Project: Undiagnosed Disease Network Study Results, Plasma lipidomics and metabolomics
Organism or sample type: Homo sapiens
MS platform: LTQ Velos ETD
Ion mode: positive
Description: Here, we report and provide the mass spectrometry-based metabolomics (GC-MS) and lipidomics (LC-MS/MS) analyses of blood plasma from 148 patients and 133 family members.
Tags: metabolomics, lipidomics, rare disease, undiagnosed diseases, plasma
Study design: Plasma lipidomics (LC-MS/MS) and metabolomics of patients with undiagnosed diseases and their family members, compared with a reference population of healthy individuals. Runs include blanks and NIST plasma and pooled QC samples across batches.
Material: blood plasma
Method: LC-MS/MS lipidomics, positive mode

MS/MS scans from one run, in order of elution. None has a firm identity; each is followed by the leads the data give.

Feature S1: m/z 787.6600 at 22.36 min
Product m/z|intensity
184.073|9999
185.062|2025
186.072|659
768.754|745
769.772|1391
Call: Tentatively the lipid SM 40:2;O2 (C45H89N2O6P, [M+H]+). What was isolated is the M+2 isotope of that ion.

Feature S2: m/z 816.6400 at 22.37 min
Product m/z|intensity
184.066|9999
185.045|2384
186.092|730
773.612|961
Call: Tentative composition C46H89NO8P+. What was isolated is the M+2 isotope of that ion.

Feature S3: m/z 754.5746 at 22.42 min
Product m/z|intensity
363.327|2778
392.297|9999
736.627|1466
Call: Tentative composition C43H81NO7P+.
Annotated peaks: 363.327 C24H43O2+; 392.297 C27H38NO+

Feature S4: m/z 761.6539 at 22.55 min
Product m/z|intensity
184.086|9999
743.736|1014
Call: Likely the lipid SM 38:0;O2 (C43H89N2O6P, [M+H]+). A better scan would help confirm this.

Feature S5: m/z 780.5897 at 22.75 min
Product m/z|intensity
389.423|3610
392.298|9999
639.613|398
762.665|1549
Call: The ion is C45H83NO7P+. A better scan would help confirm this.

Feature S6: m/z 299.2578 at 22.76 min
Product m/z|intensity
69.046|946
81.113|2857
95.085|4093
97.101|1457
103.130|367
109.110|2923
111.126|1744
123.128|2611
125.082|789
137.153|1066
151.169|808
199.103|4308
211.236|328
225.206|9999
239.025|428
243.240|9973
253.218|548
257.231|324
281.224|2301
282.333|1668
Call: Tentative composition C18H35O3+.

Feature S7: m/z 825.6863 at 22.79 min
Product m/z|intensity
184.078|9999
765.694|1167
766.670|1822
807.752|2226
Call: Tentative composition C48H94N2O6P+. A better scan would help confirm this. Much of the strong signal is not assigned to this ion.

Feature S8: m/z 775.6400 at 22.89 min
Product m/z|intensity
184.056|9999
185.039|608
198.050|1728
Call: Tentative composition C44H89NO7P+. What was isolated is the M+1 isotope of that ion.
